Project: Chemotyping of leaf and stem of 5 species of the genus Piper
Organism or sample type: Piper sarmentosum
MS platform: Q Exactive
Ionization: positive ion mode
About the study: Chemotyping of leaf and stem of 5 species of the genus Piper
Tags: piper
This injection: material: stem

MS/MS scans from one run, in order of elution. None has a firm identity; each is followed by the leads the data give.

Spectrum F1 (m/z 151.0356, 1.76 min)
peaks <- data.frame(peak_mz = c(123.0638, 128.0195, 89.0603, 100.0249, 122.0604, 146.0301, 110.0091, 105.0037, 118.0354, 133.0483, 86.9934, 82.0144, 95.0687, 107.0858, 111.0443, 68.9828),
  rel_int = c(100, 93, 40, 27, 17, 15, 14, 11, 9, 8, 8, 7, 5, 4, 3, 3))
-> Probably not a sample metabolite as such: magnesium adduct ion, MgC5H7N2O2+.

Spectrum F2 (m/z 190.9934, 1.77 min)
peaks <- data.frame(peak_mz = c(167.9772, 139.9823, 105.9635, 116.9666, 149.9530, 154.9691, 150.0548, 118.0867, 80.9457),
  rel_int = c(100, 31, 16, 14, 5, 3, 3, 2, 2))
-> Likely inorganic or metal-containing ion.

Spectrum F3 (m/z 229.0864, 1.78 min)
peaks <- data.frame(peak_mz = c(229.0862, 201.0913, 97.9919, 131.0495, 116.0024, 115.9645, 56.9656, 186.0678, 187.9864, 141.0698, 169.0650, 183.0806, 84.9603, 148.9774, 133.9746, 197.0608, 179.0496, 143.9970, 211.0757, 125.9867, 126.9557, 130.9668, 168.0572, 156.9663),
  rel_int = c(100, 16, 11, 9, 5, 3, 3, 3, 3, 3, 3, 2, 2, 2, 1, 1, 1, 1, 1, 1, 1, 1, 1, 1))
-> [M+H]+ of C14H12O3, probably Desmethoxyyangonin, COc1cc(C=Cc2ccccc2)oc(=O)c1.
Peak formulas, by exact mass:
- m/z 131.0495 C9H7O+ (loss of C5H6O2)
- m/z 141.0698 C11H9+ (loss of C3H4O3)
- m/z 169.0650 C12H9O+ (loss of C2H4O2)
- m/z 179.0496 C13H7O+ (loss of CH6O2)
- m/z 183.0806 C13H11O+ (loss of CH2O2)
- m/z 186.0678 C12H10O2+•
- m/z 197.0608 C13H9O2+ (loss of CH4O)
- m/z 201.0913 C13H13O2+ (loss of CO)
- m/z 211.0757 C14H11O2+ (loss of H2O)
- m/z 229.0862 C14H13O3+ (precursor)
Chance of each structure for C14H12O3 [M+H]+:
- Desmethoxyyangonin, COc1cc(C=Cc2ccccc2)oc(=O)c1 (0.73)
- 2-methoxy-6-[(E)-2-phenylethenyl]pyran-4-one, COc1cc(=O)cc(C=Cc2ccccc2)o1 (0.04)
- none of these (0.23)

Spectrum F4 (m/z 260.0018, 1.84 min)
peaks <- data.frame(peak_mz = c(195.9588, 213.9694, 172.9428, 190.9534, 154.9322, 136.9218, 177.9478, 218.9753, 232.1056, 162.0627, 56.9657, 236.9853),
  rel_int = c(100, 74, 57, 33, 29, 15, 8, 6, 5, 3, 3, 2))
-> Likely inorganic or metal-containing ion.

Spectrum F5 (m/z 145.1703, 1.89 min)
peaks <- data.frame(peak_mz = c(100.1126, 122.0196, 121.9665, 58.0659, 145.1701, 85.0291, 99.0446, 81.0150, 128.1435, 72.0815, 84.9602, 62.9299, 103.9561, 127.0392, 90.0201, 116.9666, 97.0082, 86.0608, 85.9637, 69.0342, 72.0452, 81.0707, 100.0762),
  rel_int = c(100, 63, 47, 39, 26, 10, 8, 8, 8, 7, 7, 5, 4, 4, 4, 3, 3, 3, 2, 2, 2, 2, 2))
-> C8H21N2+; most likely C8H20N2 as [M+H]+. No structure assigned.
Peak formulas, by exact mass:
- m/z 58.0659 C3H8N+ (loss of C5H13N)
- m/z 72.0815 C4H10N+ (loss of C4H11N)
- m/z 100.1126 C6H14N+ (loss of C2H7N)
- m/z 128.1435 C8H18N+ (loss of NH3)
- m/z 145.1701 C8H21N2+ (precursor)

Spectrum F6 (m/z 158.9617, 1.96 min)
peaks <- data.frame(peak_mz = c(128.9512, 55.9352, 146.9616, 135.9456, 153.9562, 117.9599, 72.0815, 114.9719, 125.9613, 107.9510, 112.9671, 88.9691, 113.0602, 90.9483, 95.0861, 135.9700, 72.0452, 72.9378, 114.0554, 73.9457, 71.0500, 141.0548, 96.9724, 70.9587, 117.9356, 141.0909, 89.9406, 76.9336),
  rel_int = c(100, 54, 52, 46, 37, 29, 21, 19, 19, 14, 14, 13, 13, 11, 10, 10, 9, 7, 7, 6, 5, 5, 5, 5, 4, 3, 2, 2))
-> Likely inorganic or metal-containing ion.

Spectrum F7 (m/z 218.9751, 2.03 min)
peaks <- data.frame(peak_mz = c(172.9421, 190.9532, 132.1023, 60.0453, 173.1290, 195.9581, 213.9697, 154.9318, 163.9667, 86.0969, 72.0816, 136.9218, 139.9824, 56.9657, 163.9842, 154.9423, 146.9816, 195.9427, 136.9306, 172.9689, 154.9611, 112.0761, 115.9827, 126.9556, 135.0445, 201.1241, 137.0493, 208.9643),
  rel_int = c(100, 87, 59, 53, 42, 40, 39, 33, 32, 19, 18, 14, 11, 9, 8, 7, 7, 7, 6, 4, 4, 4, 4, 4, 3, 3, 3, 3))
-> Likely inorganic or metal-containing ion. A better scan would help confirm this.

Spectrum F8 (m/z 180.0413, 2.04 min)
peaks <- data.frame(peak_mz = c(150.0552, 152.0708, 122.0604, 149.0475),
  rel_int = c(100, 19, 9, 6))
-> Not annotated.
